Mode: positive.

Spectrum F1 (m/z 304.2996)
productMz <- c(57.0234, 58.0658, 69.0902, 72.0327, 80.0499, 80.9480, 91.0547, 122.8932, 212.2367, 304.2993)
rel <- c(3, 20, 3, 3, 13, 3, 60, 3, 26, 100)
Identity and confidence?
[M]+ of C21H38N; a weak lead is Benzododecinium, CCCCCCCCCCCC[N+](C)(C)Cc1ccccc1 or something close to it. Retention 11.2 min.
Ranked candidates for C21H38N [M]+: Benzododecinium, CCCCCCCCCCCC[N+](C)(C)Cc1ccccc1 0.68; Cetylpyridinium, CCCCCCCCCCCCCCCC[n+]1ccccc1 0.06; not listed 0.26
Peak formulas, by exact mass: 304.2993 precursor; 91.0547 C7H7+; 80.0499 C5H6N+; 58.0658 C3H8N+

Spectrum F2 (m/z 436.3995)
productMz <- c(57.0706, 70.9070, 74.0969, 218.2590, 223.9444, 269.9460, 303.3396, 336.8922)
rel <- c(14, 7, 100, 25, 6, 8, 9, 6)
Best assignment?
Ion formula C24H54NO5+; adduct and structure open. This scan alone may not settle the call. Retention 11.3 min.
Peak formulas, by exact mass: 57.0706 C4H9+

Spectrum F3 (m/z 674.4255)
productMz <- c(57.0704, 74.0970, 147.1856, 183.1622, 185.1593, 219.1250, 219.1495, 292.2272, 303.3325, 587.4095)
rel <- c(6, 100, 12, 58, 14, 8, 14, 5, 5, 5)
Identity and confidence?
Fragments with one fitting formula: 74.0970 C4H12N+, 57.0704 C4H9+. No confident formula. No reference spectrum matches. Retention 11.0 min.

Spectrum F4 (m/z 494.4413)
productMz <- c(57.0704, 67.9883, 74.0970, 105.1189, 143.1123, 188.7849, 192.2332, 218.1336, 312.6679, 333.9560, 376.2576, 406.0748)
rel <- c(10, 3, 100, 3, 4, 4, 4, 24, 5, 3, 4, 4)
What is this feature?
Fragments with one fitting formula: 74.0970 C4H12N+, 57.0704 C4H9+. No confident formula. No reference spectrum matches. Retention 11.3 min.

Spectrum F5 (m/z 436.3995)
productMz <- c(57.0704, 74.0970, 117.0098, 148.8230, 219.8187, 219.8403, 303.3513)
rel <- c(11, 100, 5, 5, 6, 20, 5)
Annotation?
Ion formula C24H54NO5+; adduct and structure open. This scan alone may not settle the call. Retention 11.2 min.
Peak formulas, by exact mass: 57.0704 C4H9+

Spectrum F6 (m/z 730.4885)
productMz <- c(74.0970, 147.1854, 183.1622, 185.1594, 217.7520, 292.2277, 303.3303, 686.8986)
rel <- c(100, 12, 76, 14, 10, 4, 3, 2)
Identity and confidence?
Fragments with one fitting formula: 74.0970 C4H12N+. Candidate ion formulas, none certain: C42H68NO9+ (score 0.53, explains 58%). The first would be C42H67NO9 as [M+H]+. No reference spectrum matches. Retention 11.3 min.

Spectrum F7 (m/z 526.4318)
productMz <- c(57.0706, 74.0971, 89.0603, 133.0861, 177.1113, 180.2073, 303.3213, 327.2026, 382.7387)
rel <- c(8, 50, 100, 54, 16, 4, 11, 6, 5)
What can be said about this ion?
Best ion formula, uncertain: C27H60NO8+. Retention 11.1 min.
Peak formulas, by exact mass: 327.2026 C14H31O8+; 57.0706 C4H9+

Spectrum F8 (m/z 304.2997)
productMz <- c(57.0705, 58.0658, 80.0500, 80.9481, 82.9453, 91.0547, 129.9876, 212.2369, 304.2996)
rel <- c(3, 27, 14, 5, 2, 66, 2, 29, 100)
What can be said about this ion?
[M]+ of C21H38N; a weak lead is Benzododecinium, CCCCCCCCCCCC[N+](C)(C)Cc1ccccc1 or something close to it. Retention 11.3 min.
Ranked candidates for C21H38N [M]+: Benzododecinium, CCCCCCCCCCCC[N+](C)(C)Cc1ccccc1 0.69; Cetylpyridinium, CCCCCCCCCCCCCCCC[n+]1ccccc1 0.06; not listed 0.25
Peak formulas, by exact mass: 304.2996 precursor; 91.0547 C7H7+; 80.0500 C5H6N+; 58.0658 C3H8N+; 57.0705 C4H9+

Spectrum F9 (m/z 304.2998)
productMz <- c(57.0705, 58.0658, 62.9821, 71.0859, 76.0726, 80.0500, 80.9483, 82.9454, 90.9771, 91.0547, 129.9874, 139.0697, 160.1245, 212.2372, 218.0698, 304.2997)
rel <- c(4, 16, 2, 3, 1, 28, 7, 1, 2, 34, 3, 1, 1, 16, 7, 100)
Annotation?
[M]+ of C21H38N; probably Benzododecinium, CCCCCCCCCCCC[N+](C)(C)Cc1ccccc1 or a near isomer. Retention 11.4 min.
Ranked candidates for C21H38N [M]+: Benzododecinium, CCCCCCCCCCCC[N+](C)(C)Cc1ccccc1 0.70; Cetylpyridinium, CCCCCCCCCCCCCCCC[n+]1ccccc1 0.06; not listed 0.24
Peak formulas, by exact mass: 304.2997 precursor; 212.2372 C14H30N+ (C7H8 lost); 91.0547 C7H7+; 80.0500 C5H6N+; 71.0859 C5H11+; 58.0658 C3H8N+; 57.0705 C4H9+

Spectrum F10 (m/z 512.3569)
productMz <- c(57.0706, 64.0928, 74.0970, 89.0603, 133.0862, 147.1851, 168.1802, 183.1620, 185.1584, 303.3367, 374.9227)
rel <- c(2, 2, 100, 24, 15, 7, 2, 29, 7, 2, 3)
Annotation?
Fragments with one fitting formula: 133.0862 C6H13O3+, 89.0603 C4H9O2+, 74.0970 C4H12N+. Commonly read as 133.0862 (polyethylene glycol unit), 89.0603 (polyethylene glycol unit), though other structures fit. Candidate ion formulas, none certain: C28H50NO7+ (score 0.11, explains 65%). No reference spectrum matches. Retention 11.0 min.

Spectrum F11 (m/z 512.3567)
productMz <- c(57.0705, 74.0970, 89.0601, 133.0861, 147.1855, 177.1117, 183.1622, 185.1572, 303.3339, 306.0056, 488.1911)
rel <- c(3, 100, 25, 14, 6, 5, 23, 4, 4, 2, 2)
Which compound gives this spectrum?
Fragments with one fitting formula: 133.0861 C6H13O3+, 89.0601 C4H9O2+, 74.0970 C4H12N+. Commonly read as 89.0601 (polyethylene glycol unit), though other structures fit. Candidate ion formulas, none certain: C28H50NO7+ (score 0.26, explains 69%). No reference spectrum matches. Retention 11.1 min.

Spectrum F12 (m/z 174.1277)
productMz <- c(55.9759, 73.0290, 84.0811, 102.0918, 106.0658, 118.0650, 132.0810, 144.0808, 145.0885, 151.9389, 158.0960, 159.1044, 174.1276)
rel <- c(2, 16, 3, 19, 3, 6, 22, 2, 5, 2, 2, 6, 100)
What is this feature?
[M+H]+ of C12H15N, probably 2,2,4-Trimethyl-1,2-dihydroquinoline, CC1=CC(C)(C)Nc2ccccc21. Retention 11.4 min.
Ranked candidates for C12H15N [M+H]+: 2,2,4-Trimethyl-1,2-dihydroquinoline, CC1=CC(C)(C)Nc2ccccc21 0.76; not listed 0.24
Peak formulas, by exact mass: 174.1276 precursor; 159.1044 C11H13N+•; 158.0960 C11H12N+ (CH4 lost); 145.0885 C10H11N+•; 144.0808 C10H10N+ (C2H6 lost); 132.0810 C9H10N+ (C3H6 lost); 118.0650 C8H8N+ (C4H8 lost); 106.0658 C7H8N+ (C5H8 lost); 84.0811 C5H10N+ (C7H6 lost)

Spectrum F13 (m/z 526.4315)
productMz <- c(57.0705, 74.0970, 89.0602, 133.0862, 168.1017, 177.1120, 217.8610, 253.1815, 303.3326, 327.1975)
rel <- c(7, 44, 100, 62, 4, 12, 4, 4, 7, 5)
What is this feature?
Best ion formula, uncertain: C27H60NO8+. Class: Organooxygen compounds. Retention 11.0 min.
Peak formulas, by exact mass: 168.1017 C9H14NO2+; 57.0705 C4H9+

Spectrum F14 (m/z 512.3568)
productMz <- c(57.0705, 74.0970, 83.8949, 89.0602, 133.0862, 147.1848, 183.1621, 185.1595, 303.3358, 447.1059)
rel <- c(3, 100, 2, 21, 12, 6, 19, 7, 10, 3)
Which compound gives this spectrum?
Fragments with one fitting formula: 133.0862 C6H13O3+, 89.0602 C4H9O2+, 74.0970 C4H12N+. Commonly read as 89.0602 (polyethylene glycol unit), though other structures fit. Candidate ion formulas, none certain: C28H50NO7+ (score 0.25, explains 68%). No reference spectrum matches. Retention 11.2 min.

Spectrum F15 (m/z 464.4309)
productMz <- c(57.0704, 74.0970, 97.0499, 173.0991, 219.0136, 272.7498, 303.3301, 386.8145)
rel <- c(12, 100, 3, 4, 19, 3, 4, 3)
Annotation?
Fragments with one fitting formula: 74.0970 C4H12N+, 57.0704 C4H9+. No confident formula. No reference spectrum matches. Retention 11.3 min.

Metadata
Source given for the study: environmental samples
Instrument: Q Exactive
Preparation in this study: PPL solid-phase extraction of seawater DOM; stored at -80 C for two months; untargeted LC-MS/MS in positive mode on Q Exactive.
Setting: CTD cast seawater
Method: LC-MS/MS positive mode, Q Exactive
Material: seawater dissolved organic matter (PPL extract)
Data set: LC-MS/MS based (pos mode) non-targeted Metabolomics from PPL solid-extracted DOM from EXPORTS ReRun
